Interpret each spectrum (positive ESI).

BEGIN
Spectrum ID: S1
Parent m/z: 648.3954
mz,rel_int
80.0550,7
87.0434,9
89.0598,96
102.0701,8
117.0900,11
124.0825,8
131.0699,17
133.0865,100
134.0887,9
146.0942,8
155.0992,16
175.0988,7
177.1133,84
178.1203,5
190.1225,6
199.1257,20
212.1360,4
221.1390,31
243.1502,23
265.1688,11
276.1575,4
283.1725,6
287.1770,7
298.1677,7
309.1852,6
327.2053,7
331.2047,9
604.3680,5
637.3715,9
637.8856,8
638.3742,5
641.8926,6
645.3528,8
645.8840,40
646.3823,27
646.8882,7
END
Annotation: Tentative composition C32H58NO12+. This scan alone may not settle the call. Retention 3.7 min.

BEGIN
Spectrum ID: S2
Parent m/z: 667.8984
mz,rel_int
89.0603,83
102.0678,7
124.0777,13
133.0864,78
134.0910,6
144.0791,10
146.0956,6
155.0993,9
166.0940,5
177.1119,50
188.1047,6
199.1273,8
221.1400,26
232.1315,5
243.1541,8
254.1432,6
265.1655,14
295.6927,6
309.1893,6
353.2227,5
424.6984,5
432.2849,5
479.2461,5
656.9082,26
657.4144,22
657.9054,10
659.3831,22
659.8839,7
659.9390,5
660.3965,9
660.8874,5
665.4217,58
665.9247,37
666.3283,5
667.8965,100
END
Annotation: By mass alone: 146.0956 C10H12N+, 89.0603 C4H9O2+. No formula scored well. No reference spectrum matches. Retention 3.7 min.

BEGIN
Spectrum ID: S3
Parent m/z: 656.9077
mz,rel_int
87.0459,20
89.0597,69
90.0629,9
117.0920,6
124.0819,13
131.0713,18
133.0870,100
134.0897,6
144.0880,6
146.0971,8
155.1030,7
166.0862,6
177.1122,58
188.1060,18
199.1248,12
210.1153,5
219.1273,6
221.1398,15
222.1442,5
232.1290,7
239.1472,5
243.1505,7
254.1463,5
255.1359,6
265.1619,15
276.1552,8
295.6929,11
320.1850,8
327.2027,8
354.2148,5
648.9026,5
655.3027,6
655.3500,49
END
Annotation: By mass alone: 146.0971 C10H12N+, 89.0597 C4H9O2+. No formula scored well. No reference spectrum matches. Retention 3.7 min.

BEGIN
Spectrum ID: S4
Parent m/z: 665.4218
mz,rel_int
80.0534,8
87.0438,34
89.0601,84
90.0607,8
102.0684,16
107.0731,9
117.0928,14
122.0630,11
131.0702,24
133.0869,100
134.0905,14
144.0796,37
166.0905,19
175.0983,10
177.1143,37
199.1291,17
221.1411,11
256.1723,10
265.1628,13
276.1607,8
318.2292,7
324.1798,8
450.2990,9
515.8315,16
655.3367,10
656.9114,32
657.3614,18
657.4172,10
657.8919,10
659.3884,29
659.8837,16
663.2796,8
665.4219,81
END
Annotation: Tentative composition C32H66KO11+. This scan alone may not settle the call. Retention 3.7 min.

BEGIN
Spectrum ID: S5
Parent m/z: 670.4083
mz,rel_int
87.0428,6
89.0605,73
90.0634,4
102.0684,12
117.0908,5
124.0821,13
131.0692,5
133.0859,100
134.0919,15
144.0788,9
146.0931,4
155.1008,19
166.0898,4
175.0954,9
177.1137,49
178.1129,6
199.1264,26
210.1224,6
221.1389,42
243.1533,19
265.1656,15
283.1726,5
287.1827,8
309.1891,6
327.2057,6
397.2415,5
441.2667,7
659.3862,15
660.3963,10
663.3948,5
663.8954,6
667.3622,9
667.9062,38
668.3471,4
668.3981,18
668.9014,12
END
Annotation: By mass alone: 89.0605 C4H9O2+. No formula scored well. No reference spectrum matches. Retention 3.7 min.

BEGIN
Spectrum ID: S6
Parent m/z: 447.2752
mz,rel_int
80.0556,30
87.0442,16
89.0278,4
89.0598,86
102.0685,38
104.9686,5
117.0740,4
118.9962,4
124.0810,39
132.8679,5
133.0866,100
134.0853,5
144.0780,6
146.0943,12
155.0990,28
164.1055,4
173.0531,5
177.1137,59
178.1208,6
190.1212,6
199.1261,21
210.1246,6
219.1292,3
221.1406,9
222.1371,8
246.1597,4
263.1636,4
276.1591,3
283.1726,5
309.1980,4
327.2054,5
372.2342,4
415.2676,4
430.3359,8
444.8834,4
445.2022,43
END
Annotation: Tentative composition C26H39O6+. This ion alone may not settle the call. Retention 3.7 min.

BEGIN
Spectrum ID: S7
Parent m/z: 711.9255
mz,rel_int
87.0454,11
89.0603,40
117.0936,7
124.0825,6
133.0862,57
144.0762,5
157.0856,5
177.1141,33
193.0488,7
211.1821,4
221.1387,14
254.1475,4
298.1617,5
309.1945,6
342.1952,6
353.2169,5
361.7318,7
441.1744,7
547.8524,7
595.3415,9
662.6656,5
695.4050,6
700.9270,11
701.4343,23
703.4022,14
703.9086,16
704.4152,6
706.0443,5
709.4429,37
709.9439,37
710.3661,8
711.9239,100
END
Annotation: By mass alone: 144.0762 C5H10N3O2+, 89.0603 C4H9O2+. No formula scored well. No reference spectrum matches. Retention 3.8 min.

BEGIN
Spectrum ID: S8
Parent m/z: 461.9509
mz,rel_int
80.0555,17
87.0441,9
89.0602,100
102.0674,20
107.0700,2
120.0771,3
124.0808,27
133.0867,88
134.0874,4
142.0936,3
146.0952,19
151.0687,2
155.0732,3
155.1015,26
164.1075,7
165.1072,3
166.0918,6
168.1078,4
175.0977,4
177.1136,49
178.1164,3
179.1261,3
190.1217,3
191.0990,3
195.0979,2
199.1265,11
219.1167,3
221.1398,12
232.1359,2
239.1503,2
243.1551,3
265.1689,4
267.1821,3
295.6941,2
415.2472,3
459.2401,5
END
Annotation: By mass alone: 164.1075 C10H14NO+, 89.0602 C4H9O2+, 87.0441 C4H7O2+. No formula scored well. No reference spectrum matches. Retention 3.8 min.

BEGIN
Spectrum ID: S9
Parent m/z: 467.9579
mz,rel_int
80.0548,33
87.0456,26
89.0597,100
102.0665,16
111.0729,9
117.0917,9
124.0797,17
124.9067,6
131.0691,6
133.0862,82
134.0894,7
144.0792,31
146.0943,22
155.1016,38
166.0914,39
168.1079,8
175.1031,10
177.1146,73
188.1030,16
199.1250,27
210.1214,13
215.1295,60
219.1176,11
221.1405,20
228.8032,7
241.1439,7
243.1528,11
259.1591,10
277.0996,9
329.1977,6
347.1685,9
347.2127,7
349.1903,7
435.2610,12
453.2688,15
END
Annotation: By mass alone: 117.0917 C6H13O2+, 89.0597 C4H9O2+. No formula scored well. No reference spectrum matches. Retention 3.8 min.

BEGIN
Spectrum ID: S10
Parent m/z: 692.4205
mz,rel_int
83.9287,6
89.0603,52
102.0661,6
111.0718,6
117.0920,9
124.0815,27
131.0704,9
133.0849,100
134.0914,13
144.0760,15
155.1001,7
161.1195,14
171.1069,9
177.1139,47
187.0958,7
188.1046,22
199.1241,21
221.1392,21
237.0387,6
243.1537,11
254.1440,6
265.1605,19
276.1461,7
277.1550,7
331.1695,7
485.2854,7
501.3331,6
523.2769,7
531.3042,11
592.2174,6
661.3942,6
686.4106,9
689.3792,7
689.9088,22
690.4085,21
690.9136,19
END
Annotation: Tentative composition C34H62NO13+. This scan alone may not settle the call. Retention 3.8 min.

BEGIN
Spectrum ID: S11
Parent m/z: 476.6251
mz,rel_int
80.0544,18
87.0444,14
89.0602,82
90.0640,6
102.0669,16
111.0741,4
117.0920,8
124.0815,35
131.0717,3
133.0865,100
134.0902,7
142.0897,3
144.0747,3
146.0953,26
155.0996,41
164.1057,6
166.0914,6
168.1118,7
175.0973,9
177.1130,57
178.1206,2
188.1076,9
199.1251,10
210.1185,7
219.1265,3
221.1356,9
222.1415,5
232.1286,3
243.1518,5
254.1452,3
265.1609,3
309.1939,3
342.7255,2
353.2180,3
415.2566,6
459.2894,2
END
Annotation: By mass alone: 146.0953 C10H12N+, 89.0602 C4H9O2+, 87.0444 C4H7O2+. No formula scored well. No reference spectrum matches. Retention 3.8 min.

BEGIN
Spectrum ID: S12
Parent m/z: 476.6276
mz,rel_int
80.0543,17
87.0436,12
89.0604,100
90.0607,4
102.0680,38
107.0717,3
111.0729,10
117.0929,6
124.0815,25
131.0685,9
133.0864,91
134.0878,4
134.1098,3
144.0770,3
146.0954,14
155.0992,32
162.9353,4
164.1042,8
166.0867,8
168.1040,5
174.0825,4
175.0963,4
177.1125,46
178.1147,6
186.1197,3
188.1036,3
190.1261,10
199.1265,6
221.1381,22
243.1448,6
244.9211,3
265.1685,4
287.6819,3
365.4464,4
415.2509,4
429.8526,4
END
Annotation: By mass alone: 146.0954 C10H12N+, 89.0604 C4H9O2+, 87.0436 C4H7O2+. No formula scored well. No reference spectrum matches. Retention 3.8 min.

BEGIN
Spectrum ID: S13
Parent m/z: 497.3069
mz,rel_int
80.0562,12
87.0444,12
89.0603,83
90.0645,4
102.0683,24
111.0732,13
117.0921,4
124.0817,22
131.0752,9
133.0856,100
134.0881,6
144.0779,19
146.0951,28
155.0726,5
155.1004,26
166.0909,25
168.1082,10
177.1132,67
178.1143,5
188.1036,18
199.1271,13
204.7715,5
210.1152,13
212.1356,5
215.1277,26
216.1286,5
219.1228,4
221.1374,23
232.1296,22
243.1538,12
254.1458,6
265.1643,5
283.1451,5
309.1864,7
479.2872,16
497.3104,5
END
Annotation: By mass alone: 89.0603 C4H9O2+, 87.0444 C4H7O2+. No formula scored well. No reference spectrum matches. Retention 3.8 min.

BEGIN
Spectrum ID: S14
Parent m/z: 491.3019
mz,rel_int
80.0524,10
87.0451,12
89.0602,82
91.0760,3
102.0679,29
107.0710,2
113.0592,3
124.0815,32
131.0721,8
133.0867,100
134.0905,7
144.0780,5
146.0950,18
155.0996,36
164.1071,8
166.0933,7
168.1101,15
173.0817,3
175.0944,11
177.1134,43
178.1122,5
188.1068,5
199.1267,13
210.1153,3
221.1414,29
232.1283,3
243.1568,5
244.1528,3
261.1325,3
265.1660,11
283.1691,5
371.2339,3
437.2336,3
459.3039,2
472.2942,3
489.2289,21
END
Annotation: Tentative composition C28H43O7+. This scan alone may not settle the call. Retention 3.8 min.

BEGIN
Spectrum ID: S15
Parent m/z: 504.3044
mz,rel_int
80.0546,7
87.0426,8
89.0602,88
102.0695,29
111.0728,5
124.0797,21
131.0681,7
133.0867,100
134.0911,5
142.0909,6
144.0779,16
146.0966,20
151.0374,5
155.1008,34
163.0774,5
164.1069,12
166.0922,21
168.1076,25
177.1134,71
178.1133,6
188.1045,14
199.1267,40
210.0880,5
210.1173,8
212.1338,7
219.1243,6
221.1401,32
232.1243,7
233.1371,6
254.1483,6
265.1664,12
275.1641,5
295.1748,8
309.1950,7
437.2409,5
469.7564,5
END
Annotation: Tentative composition C21H46NO12+. This scan alone may not settle the call. Retention 3.8 min.

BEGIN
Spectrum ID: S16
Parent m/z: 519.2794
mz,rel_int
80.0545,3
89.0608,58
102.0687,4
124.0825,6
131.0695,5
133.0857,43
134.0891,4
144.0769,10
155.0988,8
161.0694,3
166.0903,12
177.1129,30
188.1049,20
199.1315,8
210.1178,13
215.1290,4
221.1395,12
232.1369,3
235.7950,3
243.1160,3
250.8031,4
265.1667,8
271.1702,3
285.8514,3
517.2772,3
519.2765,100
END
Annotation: Tentative composition C25H43O11+. This scan alone may not settle the call. Retention 3.8 min.

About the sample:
Species: Homo sapiens
MS platform: maXis
Study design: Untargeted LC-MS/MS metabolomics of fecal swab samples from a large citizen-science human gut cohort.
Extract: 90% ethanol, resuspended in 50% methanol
Material: feces
Clinical group: healthy
Dataset: AmericanGut3K dataset
Tags: Fecal
